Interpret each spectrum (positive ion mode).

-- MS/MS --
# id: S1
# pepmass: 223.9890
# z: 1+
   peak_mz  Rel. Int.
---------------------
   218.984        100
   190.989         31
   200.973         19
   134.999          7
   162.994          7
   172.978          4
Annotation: Likely metal adduct ion. Confidence 0.58. Retention time: 0.6 min.

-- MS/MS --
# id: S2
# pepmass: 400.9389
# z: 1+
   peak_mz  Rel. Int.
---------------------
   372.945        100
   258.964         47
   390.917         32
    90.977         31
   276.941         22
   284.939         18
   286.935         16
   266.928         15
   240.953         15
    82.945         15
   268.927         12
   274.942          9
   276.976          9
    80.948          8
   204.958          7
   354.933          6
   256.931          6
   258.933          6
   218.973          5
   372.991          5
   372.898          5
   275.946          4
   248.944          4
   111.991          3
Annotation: Likely inorganic or metal-containing ion. Confidence 0.80. Retention time: 0.6 min.

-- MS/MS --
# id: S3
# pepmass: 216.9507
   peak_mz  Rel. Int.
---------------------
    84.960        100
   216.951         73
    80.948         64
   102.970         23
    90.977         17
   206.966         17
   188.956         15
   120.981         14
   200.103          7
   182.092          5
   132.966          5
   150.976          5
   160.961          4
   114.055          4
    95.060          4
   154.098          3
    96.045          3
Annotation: Likely inorganic or metal-containing ion. Confidence 0.80. Retention time: 0.6 min.

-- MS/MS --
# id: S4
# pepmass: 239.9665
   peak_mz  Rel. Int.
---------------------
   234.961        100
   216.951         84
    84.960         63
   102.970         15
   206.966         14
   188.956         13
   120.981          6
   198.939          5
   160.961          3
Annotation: Likely inorganic or metal-containing ion. Confidence 0.80. Retention time: 0.6 min.

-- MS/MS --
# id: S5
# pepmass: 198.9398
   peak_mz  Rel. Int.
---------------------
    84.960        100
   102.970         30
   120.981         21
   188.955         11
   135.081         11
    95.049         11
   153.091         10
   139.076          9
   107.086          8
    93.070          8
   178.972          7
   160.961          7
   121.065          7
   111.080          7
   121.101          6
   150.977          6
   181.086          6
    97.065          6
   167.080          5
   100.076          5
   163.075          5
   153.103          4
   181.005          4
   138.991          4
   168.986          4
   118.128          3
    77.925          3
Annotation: Reads as calcium adduct ion (CaCH3O9+). Confidence 0.65. Retention time: 0.6 min.

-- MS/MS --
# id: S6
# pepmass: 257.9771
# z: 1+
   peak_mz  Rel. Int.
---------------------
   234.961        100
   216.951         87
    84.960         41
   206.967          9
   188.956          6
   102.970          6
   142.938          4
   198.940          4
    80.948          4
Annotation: Likely inorganic or metal-containing ion. Confidence 0.80. Retention time: 0.6 min.

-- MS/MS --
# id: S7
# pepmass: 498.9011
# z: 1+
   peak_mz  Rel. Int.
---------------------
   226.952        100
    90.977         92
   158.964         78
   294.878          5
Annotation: Reads as salt cluster ion (C7H3O10F6Na6+). Confidence 0.96. Retention time: 0.6 min.

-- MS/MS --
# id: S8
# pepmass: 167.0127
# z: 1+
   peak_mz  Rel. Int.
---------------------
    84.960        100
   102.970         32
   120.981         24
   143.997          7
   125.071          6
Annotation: Likely inorganic or metal-containing ion. Confidence 0.80. Retention time: 0.6 min.

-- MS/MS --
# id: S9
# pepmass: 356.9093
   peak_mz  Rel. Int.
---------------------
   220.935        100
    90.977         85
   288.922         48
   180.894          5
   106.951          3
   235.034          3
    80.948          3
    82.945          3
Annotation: Likely inorganic or metal-containing ion. A better scan would help confirm this. Confidence 0.78. Retention time: 0.6 min.

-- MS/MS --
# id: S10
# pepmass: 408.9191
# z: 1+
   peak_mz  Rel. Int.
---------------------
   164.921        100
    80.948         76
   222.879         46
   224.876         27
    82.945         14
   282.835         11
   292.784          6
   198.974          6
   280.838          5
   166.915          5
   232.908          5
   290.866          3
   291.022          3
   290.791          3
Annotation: Likely inorganic or metal-containing ion. Confidence 0.80. Retention time: 0.6 min.

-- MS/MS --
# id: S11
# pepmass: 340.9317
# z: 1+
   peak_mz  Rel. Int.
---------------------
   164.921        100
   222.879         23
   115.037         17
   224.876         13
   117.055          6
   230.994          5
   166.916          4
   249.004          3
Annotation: Likely inorganic or metal-containing ion. A better scan would help confirm this. Confidence 0.78. Retention time: 0.6 min.

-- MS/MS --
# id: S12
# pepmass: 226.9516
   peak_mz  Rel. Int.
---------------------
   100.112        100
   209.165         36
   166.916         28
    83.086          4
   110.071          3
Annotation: Reads as salt cluster ion (C3H3O6Na4+). A better scan would help confirm this. Confidence 0.95. Retention time: 0.6 min.

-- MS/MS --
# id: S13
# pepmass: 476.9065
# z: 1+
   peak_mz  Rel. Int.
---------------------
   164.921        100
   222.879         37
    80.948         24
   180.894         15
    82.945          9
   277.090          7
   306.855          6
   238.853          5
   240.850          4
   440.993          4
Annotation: Likely inorganic or metal-containing ion. Confidence 0.80. Retention time: 0.6 min.

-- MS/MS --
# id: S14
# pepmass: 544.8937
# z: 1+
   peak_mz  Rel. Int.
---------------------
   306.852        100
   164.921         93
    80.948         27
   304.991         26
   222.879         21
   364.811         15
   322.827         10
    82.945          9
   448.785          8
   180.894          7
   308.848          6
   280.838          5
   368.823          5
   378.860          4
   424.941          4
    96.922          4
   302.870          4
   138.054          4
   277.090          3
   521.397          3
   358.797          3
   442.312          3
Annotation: Likely inorganic or metal-containing ion. Confidence 0.80. Retention time: 0.6 min.

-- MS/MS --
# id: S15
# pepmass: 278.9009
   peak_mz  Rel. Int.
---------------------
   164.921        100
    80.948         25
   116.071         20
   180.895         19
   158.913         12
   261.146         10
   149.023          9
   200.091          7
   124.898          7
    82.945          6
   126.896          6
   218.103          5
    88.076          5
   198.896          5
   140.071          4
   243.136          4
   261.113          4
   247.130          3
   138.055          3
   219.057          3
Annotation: Likely inorganic or metal-containing ion. A better scan would help confirm this. Confidence 0.78. Retention time: 0.6 min.

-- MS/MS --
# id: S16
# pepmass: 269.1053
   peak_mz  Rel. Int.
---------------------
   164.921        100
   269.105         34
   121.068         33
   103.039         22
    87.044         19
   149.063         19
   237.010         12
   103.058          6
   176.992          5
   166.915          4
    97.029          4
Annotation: Low-mass fragments fit 103.039 C4H7O3+, 87.044 C4H7O2+. No confident formula. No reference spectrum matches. Retention time: 0.6 min.

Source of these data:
Mass spectrometer: Q Exactive
Study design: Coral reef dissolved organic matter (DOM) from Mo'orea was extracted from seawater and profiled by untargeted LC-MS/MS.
Run details: run type: standard; method: Q Exactive LC-MS/MS, PPL extract
Data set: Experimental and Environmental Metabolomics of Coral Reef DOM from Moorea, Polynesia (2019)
